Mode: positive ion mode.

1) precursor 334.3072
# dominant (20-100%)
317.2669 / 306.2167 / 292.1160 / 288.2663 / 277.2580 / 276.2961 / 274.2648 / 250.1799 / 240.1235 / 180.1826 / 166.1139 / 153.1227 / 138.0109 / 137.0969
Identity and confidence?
Losses from the precursor: C2H6O to 288.2663. Retention 39.4 min.

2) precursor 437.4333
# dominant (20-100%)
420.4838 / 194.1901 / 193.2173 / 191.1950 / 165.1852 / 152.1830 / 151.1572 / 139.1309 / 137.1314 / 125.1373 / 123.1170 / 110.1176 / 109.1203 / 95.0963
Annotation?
Tentative composition C29H57O2+. A better scan would help confirm this. Some main peaks are unassigned, so the spectrum may be mixed. Retention 39.9 min.

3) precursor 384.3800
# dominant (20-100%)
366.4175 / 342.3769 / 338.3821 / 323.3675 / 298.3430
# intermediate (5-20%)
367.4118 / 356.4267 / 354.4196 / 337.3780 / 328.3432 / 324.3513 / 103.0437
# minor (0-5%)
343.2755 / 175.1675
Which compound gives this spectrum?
Tentative composition C24H50NO2+. A better scan would help confirm this. Some main peaks are unassigned, so the spectrum may be mixed. Retention 37.7 min.

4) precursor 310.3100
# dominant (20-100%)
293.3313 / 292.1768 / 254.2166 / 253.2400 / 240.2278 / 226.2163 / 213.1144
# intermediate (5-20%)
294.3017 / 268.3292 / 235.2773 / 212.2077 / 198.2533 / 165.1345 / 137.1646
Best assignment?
Tentative composition C20H40NO+. A better scan would help confirm this. Some main peaks are unassigned, so the spectrum may be mixed. Retention 37.9 min.

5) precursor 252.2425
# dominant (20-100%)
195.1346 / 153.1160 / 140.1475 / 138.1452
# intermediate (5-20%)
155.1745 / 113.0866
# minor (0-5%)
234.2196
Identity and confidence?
Composition C15H30N3+; not identified further. A better scan would help confirm this. Some main peaks are unassigned, so the spectrum may be mixed. Retention 40.4 min.

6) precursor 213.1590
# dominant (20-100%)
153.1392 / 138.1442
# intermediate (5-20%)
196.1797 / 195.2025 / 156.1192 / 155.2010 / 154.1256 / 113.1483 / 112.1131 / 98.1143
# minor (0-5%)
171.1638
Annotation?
Likely formula C11H20N2O2 ([M+H]+, ion C11H21N2O2+). Some main peaks are unassigned, so the spectrum may be mixed. Retention 39.7 min.

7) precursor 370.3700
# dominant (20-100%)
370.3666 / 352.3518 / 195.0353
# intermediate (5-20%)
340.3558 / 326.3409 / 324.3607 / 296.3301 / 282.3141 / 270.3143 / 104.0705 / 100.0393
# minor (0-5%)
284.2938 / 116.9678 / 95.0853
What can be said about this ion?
Small ions: 104.0705 C4H10NO2+, 100.0393 C4H6NO2+, 95.0853 C7H11+. Retention 38.6 min.

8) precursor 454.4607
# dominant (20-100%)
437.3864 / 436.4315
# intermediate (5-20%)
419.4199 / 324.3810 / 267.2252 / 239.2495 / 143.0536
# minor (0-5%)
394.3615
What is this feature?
Tentative composition C29H60NO2+. A better scan would help confirm this. Some main peaks are unassigned, so the spectrum may be mixed. Retention 41.0 min.

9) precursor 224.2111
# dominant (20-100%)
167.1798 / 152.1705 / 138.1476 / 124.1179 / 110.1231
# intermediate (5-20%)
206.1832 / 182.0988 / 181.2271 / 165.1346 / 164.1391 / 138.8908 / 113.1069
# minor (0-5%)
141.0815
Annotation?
Composition C13H26N3+; not identified further. A better scan would help confirm this. Some main peaks are unassigned, so the spectrum may be mixed. Retention 37.7 min.

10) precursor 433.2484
# dominant (20-100%)
377.1865 [C21H30O4P+ (C4H8 lost)] / 321.1242 [C17H22O4P+]
# intermediate (5-20%)
265.0616 [C13H14O4P+] / 98.9840 [H4O4P+]
# minor (0-5%)
433.2472 [C25H38O4P+ (precursor)] / 123.1164 [C9H15+] / 109.1009 [C8H13+]
What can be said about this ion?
Likely formula C25H37O4P ([M+H]+, ion C25H38O4P+). Retention 40.0 min.

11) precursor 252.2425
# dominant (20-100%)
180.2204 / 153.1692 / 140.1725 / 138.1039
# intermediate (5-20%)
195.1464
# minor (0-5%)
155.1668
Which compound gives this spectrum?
Composition C15H30N3+; not identified further. A better scan would help confirm this. Some main peaks are unassigned, so the spectrum may be mixed. Retention 39.4 min.

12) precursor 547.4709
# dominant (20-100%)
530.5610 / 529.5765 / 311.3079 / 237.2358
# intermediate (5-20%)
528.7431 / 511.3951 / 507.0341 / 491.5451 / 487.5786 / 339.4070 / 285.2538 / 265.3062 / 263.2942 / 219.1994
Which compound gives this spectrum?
Composition C35H63O4+; not identified further. A better scan would help confirm this. Some main peaks are unassigned, so the spectrum may be mixed. Retention 40.3 min.

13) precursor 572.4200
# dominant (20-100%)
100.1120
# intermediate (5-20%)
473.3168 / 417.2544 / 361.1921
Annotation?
Ranked ion formulas (unconfirmed): C35H59NO3P+ (score 0.11, explains 100%). Small ions: 100.1120 C6H14N+. Retention 39.2 min.

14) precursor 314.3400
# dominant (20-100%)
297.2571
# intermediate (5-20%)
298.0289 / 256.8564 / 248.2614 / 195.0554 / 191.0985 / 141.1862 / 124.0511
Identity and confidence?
Tentative composition C20H44NO+. A better scan would help confirm this. Retention 40.5 min.

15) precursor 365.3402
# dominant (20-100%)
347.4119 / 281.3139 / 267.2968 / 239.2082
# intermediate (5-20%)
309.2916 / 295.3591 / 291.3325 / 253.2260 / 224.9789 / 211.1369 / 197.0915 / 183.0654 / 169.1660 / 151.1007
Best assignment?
Composition C24H45O2+; not identified further. A better scan would help confirm this. Some main peaks are unassigned, so the spectrum may be mixed. Retention 38.6 min.

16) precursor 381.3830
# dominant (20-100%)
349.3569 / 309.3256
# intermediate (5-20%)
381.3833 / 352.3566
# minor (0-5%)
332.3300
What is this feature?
Ranked ion formulas (unconfirmed): C24H49N2O+ (score 0.77, explains 100%). If right, neutral C24H48N2O, [M+H]+. If C24H49N2O+: assigned ions: 352.3566 C23H46NO+, 349.3569 C23H45N2+, 332.3300 C23H42N+, 309.3256 C20H41N2+. Losses from the precursor: CH4O to 349.3569. Retention 39.5 min.

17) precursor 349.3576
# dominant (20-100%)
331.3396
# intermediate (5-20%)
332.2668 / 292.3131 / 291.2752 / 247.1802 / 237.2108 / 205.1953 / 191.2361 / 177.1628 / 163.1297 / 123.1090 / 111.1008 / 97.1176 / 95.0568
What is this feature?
Tentative composition C23H45N2+. A better scan would help confirm this. Some main peaks are unassigned, so the spectrum may be mixed. Retention 40.4 min.

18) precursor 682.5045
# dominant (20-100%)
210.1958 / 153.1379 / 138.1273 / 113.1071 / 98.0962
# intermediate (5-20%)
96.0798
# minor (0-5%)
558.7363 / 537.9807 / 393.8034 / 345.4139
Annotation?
Small ions: 153.1379 C9H17N2+, 138.1273 C9H16N+, 113.1071 C6H13N2+, 98.0962 C6H12N+. Retention 38.9 min.

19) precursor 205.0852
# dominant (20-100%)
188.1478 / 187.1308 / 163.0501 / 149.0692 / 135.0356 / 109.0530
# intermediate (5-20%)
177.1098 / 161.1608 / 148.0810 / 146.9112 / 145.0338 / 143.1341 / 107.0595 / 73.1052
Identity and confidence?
Tentative composition C12H13O3+. A better scan would help confirm this. Some main peaks are unassigned, so the spectrum may be mixed. Retention 39.4 min.

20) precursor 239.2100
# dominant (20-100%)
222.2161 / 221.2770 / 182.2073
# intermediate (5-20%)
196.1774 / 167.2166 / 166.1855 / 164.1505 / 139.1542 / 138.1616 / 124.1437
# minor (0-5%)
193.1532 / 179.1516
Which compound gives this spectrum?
Composition C14H27N2O+; not identified further. A better scan would help confirm this. Some main peaks are unassigned, so the spectrum may be mixed. Retention 39.5 min.

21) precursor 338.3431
# dominant (20-100%)
338.3409 [C22H44NO+ (precursor)] / 321.3146 [C22H41O+ (NH3 lost)] / 303.3039 [C22H39+ (H2O + NH3 lost)]
# intermediate (5-20%)
163.1477 [C12H19+] / 149.1322 [C11H17+] / 142.1223 [C8H16NO+] / 135.1166 [C10H15+] / 128.1067 [C7H14NO+] / 121.1010 [C9H13+] / 114.0911 [C6H12NO+] / 111.1167 [C8H15+] / 109.1010 [C8H13+] / 97.1011 [C7H13+] / 95.0854 [C7H11+]
Identity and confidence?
A weak lead: FA 22:1 amide, C22H43NO, [M+H]+. Retention 40.6 min.

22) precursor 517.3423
# dominant (20-100%)
441.2902 / 347.1763 [C20H28O3P+] / 291.1138 [C16H20O3P+]
# intermediate (5-20%)
431.3357 / 405.2170 [C23H34O4P+] / 403.2389 [C24H36O3P+] / 385.2282 / 235.0508 [C12H12O3P+] / 123.1164 [C9H15+]
# minor (0-5%)
461.2784 [C27H42O4P+ (C4H8 lost)] / 459.4176 / 236.2006 / 199.0518 [C9H12O3P+] / 109.1008 [C8H13+]
Annotation?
Tentative composition C31H50O4P+. Retention 37.9 min.

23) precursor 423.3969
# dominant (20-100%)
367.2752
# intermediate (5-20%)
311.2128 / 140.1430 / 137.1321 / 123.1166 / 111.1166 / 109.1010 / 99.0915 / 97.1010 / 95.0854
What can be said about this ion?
Small ions: 140.1430 C9H18N+, 137.1321 C10H17+, 123.1166 C9H15+, 111.1166 C8H15+, 109.1010 C8H13+, 99.0915 C5H11N2+, 97.1010 C7H13+, 95.0854 C7H11+. Retention 38.7 min.

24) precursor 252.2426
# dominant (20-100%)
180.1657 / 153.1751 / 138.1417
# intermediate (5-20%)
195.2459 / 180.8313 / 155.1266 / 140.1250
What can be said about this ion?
Composition C15H30N3+; not identified further. A better scan would help confirm this. Some main peaks are unassigned, so the spectrum may be mixed. Retention 38.0 min.

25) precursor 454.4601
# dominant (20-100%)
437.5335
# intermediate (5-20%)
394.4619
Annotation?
Tentative composition C29H60NO2+. Some main peaks are unassigned, so the spectrum may be mixed. Retention 39.9 min.

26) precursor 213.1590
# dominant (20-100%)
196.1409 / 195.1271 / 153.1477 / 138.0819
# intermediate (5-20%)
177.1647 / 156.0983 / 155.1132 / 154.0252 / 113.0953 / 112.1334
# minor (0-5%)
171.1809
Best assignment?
Tentative composition C11H21N2O2+. Some main peaks are unassigned, so the spectrum may be mixed. Retention 38.6 min.

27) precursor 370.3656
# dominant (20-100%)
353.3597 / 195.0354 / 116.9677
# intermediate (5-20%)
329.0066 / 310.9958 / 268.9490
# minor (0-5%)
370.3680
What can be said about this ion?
Tentative composition C23H48NO2+. A better scan would help confirm this. Some main peaks are unassigned, so the spectrum may be mixed. Retention 38.1 min.

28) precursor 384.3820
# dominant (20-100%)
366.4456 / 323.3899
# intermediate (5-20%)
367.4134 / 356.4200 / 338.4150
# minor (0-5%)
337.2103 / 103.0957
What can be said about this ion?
Tentative composition C24H50NO2+. A better scan would help confirm this. Some main peaks are unassigned, so the spectrum may be mixed. Retention 40.7 min.

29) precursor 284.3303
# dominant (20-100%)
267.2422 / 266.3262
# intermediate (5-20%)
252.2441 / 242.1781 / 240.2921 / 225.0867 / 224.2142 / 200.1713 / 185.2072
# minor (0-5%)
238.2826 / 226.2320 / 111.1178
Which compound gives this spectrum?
Tentative composition C19H42N+. Some main peaks are unassigned, so the spectrum may be mixed. Retention 38.1 min.

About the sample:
Species: Homo sapiens
Mass spectrometer: LTQ Orbitrap Velos
Time: 48 h
Method: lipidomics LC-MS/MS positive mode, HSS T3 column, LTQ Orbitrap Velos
Treatment: mock infection
Material: primary human airway epithelial cells
Title: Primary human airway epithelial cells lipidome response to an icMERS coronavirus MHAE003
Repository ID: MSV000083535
